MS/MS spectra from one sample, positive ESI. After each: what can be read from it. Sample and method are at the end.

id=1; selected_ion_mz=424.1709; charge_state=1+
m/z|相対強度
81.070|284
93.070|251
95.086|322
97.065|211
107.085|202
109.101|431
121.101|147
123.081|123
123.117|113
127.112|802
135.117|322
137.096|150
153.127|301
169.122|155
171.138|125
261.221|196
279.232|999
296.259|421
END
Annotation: Ranked ion formulas (unconfirmed): C21H31NO4PS+ 0.11. Small ions: 171.138 C10H19O2+, 169.122 C10H17O2+, 153.127 C10H17O+, 137.096 C9H13O+, 135.117 C10H15+, 127.112 C8H15O+, 123.117 C9H15+, 121.101 C9H13+, 109.101 C8H13+, 107.085 C8H11+, 97.065 C6H9O+, 95.086 C7H11+, 93.070 C7H9+, 81.070 C6H9+. RT 600 s.

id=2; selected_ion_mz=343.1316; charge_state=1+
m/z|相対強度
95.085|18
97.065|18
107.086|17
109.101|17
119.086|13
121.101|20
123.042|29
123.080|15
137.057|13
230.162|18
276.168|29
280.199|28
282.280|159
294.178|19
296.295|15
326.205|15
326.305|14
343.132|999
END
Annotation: Small ions: 121.101 C9H13+, 119.086 C9H11+, 109.101 C8H13+, 107.086 C8H11+, 97.065 C6H9O+, 95.085 C7H11+. RT 601 s.

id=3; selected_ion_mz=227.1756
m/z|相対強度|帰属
83.086|49|C6H11+
90.977|736|
95.086|33|
100.112|999|C6H14N+
109.101|33|
117.139|21|
121.101|32|
123.080|32|
123.117|26|
135.117|20|
151.149|23|
158.964|76|
191.179|25|
209.165|338|C12H21N2O+ (loss of H2O)
227.176|438|C12H23N2O2+ precursor
END
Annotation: Tentatively 1,8-diazacyclotetradecane-2,7-dione, O=C1CCCCC(=O)NCCCCCCN1 (C12H22N2O2, [M+H]+). This scan alone may not settle the call. (p = 0.59). RT 602 s.
Possible structures for C12H22N2O2 [M+H]+ (probability): 1,8-diazacyclotetradecane-2,7-dione, O=C1CCCCC(=O)NCCCCCCN1, p=0.59 | none of these, p=0.41

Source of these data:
Source given for the study: environmental samples
Instrument: Q Exactive
Run details: setting: dark incubation experiment; material: seawater dissolved organic matter extract; extract: PPL solid-phase extraction, methanol eluate; time: initial
Dataset: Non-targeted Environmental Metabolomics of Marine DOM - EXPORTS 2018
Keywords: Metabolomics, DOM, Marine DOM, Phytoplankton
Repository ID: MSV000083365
